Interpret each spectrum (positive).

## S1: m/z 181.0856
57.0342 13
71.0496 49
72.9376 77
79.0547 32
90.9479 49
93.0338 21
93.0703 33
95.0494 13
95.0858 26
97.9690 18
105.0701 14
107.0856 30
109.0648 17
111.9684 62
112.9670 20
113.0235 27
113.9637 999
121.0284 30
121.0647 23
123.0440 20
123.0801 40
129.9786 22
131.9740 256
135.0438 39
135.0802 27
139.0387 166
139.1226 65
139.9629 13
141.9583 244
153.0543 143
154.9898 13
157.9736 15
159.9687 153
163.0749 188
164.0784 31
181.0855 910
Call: Best ion formula, uncertain: C10H13O3+. Much of the strong signal is not assigned to this ion. Retention 3.9 min.

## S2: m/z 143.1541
55.0549 17
58.0658 32
62.9296 89
64.9245 17
67.9067 17
70.0656 19
72.0813 307 C4H10N+ (C4H9N lost)
77.8808 16
78.9974 18
79.0183 46
84.0449 15
84.9601 483
85.0764 50 C4H9N2+ (C4H10 lost)
86.0968 31
88.0235 21
97.0078 60
98.0601 46
98.0967 93 C6H12N+ (C2H7N lost)
98.9614 19
100.1123 999 C6H14N+ (C2H5N lost)
101.1156 66
102.0131 57
102.9704 102
103.9556 155
109.8734 16
113.1073 23
114.1152 529
115.1187 29
115.1230 18
116.9719 29
120.0235 311
120.9807 38
121.9661 623
126.8847 16
143.1538 82 precursor
Call: C8H19N2+; most likely C8H18N2 as [M+H]+. No structure assigned. Estimated probability 0.73. Retention 3.9 min.

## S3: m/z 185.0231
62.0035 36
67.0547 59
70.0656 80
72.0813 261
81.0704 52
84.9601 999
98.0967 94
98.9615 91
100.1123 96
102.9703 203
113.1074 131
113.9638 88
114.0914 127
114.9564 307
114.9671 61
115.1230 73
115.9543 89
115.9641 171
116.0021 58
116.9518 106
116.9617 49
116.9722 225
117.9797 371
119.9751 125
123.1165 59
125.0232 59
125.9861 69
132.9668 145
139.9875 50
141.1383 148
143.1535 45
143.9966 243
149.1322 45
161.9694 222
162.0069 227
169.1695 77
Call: Likely inorganic or metal-containing ion. A better scan would help confirm this. Estimated probability 0.78. Retention 3.9 min.

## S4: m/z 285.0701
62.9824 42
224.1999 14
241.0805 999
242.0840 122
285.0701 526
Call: Likely inorganic or metal-containing ion. A better scan would help confirm this. Estimated probability 0.78. Retention 3.9 min.

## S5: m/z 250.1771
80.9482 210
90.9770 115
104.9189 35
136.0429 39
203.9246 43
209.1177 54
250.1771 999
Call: Composition C13H25NNaO2+; not identified further. This ion alone may not settle the call. Retention 3.9 min.

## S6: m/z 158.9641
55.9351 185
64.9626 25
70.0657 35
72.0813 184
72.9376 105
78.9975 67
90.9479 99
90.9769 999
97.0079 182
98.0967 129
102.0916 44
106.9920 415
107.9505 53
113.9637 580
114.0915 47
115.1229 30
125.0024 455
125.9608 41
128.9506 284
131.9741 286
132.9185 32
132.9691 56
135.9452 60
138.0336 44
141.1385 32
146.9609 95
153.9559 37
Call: Likely inorganic or metal-containing ion. A better scan would help confirm this. Estimated probability 0.78. Retention 4.0 min.

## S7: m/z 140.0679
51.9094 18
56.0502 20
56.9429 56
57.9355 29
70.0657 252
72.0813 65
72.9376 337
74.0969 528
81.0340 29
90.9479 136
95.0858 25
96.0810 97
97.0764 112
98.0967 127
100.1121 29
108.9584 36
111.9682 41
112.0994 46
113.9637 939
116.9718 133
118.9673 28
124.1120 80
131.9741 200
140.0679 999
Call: Formula: undetermined. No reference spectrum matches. Retention 4.0 min.

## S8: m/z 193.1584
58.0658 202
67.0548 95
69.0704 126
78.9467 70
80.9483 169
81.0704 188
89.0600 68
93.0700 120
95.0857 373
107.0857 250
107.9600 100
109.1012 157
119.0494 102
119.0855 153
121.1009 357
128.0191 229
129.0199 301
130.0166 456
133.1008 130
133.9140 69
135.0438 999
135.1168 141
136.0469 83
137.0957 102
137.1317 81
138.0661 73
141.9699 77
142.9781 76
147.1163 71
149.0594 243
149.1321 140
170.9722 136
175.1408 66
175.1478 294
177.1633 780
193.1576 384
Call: Composition C13H21O+; not identified further. May be an in-source fragment. Retention 4.0 min.

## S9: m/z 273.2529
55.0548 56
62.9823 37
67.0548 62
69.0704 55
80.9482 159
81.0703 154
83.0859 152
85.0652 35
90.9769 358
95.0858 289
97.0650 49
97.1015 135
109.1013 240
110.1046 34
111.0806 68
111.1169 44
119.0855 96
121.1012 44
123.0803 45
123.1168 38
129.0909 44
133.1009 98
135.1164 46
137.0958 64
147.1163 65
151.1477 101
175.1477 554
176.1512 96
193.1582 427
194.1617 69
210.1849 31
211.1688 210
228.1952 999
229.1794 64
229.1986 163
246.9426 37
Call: Neutral losses: C2H7N to 228.1952. Small ions: 151.1477 C11H19+, 97.1015 C7H13+, 83.0859 C6H11+. Candidate ion formulas, none certain: C15H33N2O2+ 0.21. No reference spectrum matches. Retention 4.1 min.

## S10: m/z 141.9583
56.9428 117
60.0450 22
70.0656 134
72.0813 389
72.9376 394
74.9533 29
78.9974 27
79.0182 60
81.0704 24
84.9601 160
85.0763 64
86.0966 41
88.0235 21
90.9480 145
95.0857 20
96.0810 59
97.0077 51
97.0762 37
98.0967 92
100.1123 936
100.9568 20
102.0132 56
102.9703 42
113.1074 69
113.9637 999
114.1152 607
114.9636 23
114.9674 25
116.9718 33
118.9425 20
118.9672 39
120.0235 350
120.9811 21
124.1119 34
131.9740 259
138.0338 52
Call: Likely inorganic or metal-containing ion. Estimated probability 0.80. Retention 4.1 min.

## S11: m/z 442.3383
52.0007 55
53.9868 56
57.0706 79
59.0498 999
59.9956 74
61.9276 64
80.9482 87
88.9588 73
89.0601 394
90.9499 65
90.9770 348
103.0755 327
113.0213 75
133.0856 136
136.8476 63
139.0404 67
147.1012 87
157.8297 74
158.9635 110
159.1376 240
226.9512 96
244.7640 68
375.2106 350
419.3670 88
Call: Small ions: 159.1376 C9H19O2+, 147.1012 C7H15O3+, 133.0856 C6H13O3+, 103.0755 C5H11O2+, 89.0601 C4H9O2+. Formula: undetermined. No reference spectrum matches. Retention 4.1 min.

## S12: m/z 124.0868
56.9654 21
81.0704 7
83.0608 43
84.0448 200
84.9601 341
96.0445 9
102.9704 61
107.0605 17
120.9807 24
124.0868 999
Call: Best ion formula, uncertain: C6H10N3+. The call may need more than this one scan. Retention 4.1 min.

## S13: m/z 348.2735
57.0705 48 C4H9+
67.0548 56 C5H7+
69.0704 92 C5H9+
80.9482 58
81.0703 149 C6H9+
82.9452 149
85.1015 217 C6H13+
90.9769 132
95.0858 140 C7H11+
97.1012 56 C7H13+
99.0806 85 C6H11O+
105.0699 49 C8H9+
107.0856 56 C8H11+
109.1012 61 C8H13+
113.0961 268 C7H13O+
119.0854 60 C9H11+
121.1010 177 C9H13+
122.1043 51
125.0960 79 C8H13O+
139.1116 151 C9H15O+
147.1165 68 C11H15+
149.0956 46 C10H13O+
155.1060 53 C9H15O2+
165.1272 80 C11H17O+
169.1223 61 C10H17O2+
171.1014 54 C9H15O3+
183.1378 90 C11H19O2+
185.1169 286 C10H17O3+
189.1118 99 C9H17O4+
211.1325 62
259.2048 57 C18H27O+ (H11NO4 lost)
277.2153 417 C18H29O2+ (H9NO3 lost)
278.2193 89
295.2260 999 C18H31O3+ (2 H2O + NH3 lost)
296.2294 215
313.2365 60 C18H33O4+ (H2O + NH3 lost)
Call: Tentatively the lipid FA 18:1;O3 (C18H34O5, [M+NH4]+). Estimated probability 0.57. Retention 4.1 min.

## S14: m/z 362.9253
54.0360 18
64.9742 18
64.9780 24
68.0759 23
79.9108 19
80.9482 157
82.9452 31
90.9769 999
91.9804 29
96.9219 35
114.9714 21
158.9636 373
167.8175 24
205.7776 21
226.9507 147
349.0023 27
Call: Reads as salt cluster ion (C5H5O10Na6+). Estimated probability 0.94. Retention 4.1 min.

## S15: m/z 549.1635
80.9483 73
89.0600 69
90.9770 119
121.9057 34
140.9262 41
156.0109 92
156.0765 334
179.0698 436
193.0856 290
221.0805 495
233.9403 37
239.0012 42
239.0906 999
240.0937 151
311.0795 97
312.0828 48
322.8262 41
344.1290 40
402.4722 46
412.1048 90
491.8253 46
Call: Small ions: 156.0765 C6H10N3O2+, 89.0600 C4H9O2+. Candidate ion formulas, none certain: C24H29N4O9S+ 0.12. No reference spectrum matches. Retention 4.1 min.

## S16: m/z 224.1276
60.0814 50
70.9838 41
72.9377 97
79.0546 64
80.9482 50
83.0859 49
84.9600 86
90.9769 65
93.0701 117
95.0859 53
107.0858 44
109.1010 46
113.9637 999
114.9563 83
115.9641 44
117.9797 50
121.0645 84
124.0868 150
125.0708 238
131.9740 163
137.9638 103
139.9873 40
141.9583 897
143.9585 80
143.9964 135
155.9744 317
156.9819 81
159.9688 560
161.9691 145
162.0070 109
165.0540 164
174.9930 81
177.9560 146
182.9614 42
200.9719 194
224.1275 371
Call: Best ion formula, uncertain: C12H18NO3+. A better scan would help confirm this. Much of the strong signal is not assigned to this ion. Retention 4.1 min.

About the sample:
Organism: Homo sapiens
Mass spectrometer: Q Exactive
Material: blood plasma
Dataset: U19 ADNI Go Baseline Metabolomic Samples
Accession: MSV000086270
